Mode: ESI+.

Scan(spectrum_id="S1", selected_ion_mz=578.3327, ce=27.5, mz=[93.0704,67.0551,81.0706,95.0861,81.0342,79.0550,91.0547,105.0705,119.0859,107.0859,69.0343,131.0853,121.1014,117.0703,145.1013,133.1012,85.0290,369.2428,109.1015,130.0865,159.1172,135.1171], h=[100.00,95.90,91.50,79.49,76.51,70.80,61.62,56.69,47.29,46.51,46.41,43.80,39.79,38.31,35.79,34.40,33.91,30.91,30.30,29.20,28.39,27.39], annotation=["C7H9+","C5H7+","C6H9+","C7H11+","C5H5O+","C6H7+","C7H7+","C8H9+","C9H11+","C8H11+","C4H5O+","C10H11+","C9H13+","C9H9+","C11H13+","C10H13+","C4H5O2+","C24H33O3+","C8H13+","C6H12NO2+","C12H15+","C10H15+"])
-> Ion formula probably C31H48NO9+. Confidence 0.80.

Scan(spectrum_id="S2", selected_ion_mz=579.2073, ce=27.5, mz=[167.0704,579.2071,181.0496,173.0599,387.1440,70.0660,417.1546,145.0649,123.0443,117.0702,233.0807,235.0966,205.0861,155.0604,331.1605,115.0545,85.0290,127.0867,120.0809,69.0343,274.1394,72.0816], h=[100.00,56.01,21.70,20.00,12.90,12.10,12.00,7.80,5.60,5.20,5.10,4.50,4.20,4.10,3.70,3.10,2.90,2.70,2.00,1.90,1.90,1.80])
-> Neutral losses: C6H10O5 to 417.1546. Fragments with one fitting formula: 123.0443 C7H7O2+, 117.0702 C9H9+.

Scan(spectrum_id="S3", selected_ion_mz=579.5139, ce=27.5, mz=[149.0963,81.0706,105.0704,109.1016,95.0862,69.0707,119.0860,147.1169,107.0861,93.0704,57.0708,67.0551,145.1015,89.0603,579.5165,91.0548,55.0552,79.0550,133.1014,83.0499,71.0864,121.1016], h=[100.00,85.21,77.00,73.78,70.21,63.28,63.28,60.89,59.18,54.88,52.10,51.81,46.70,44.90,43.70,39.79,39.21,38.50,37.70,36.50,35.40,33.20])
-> Fragments with one fitting formula: 149.0963 C10H13O+, 147.1169 C11H15+, 145.1015 C11H13+, 133.1014 C10H13+, 121.1016 C9H13+, 119.0860 C9H11+, 109.1016 C8H13+, 107.0861 C8H11+, 105.0704 C8H9+, 95.0862 C7H11+, 93.0704 C7H9+, 91.0548 C7H7+, 89.0603 C4H9O2+, 81.0706 C6H9+. Possible markers: 91.0548 (benzyl or tropylium), 89.0603 (polyethylene glycol unit).

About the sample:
Species named by the depositors: Bassia scoparia
Acquired on: Q Exactive
Title: Reference metabolome of Bassia scoparia, several tissues, redundant spectra removed
